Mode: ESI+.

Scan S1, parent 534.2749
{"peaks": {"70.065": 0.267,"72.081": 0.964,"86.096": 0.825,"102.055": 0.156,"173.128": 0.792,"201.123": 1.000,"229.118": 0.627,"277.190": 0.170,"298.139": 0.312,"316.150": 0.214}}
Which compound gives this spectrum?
C22H40N5O10+; most likely C22H39N5O10 as [M+H]+. No structure assigned. A better scan would help confirm this. Estimated probability 0.91. Retention 1.3 min.

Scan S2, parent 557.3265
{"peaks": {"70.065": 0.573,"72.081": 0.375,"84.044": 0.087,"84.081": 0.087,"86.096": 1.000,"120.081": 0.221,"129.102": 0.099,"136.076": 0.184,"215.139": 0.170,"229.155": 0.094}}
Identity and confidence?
Low-mass fragments fit 120.081 C8H10N+, 86.096 C5H12N+, 84.044 C4H6NO+, 72.081 C4H10N+, 70.065 C4H8N+. Possible markers: 120.081 (phenylalanine immonium), 86.096 (leucine or isoleucine immonium), 70.065 (proline immonium). Retention 2.5 min.

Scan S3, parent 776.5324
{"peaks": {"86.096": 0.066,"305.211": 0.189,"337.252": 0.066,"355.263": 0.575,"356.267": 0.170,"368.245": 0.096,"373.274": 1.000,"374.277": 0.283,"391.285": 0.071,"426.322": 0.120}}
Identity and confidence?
Low-mass fragments fit 86.096 C5H12N+. Retention 4.4 min.

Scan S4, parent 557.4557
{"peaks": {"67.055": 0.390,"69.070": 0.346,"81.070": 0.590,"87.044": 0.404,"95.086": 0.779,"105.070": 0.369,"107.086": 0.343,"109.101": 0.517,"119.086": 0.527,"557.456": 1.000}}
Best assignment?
Low-mass fragments fit 119.086 C9H11+, 109.101 C8H13+, 95.086 C7H11+, 87.044 C4H7O2+, 81.070 C6H9+. Retention 5.3 min.

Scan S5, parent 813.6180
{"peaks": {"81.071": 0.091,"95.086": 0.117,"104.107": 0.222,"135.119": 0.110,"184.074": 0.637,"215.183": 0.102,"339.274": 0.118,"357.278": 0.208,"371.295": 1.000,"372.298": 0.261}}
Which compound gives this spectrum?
Low-mass fragments fit 104.107 C5H14NO+, 95.086 C7H11+, 81.071 C6H9+. Possible markers: 104.107 (choline). Retention 5.5 min.

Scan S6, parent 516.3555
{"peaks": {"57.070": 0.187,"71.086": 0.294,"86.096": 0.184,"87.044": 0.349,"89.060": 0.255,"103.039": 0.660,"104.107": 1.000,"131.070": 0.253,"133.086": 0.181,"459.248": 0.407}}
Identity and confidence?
Ion formula probably C27H50NO8+. Estimated probability 0.78. Retention 5.5 min.

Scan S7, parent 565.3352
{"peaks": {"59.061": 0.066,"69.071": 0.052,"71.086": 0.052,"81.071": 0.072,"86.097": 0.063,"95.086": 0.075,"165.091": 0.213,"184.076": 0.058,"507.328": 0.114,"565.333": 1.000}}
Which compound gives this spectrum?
Low-mass fragments fit 95.086 C7H11+, 86.097 C5H12N+, 81.071 C6H9+, 69.071 C5H9+, 59.061 C2H7N2+. Retention 5.5 min.

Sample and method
Source: Mus musculus
MS platform: Q-Exactive
Preparation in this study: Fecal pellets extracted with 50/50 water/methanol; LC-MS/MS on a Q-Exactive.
This injection: latitude and longitude as deposited: 32.84 N, 117.26 W; treatment: intermittent hypoxia (IHH); extract: 50/50 water/methanol; cage: 6; genotype: LDLR knockout; time: collection 13; material: feces; setting: In chamber; medium: high-fat diet; dose: 6 weeks
Study: Mouse Fecal Metabolites
Tags: Mouse, Fecal, Feces
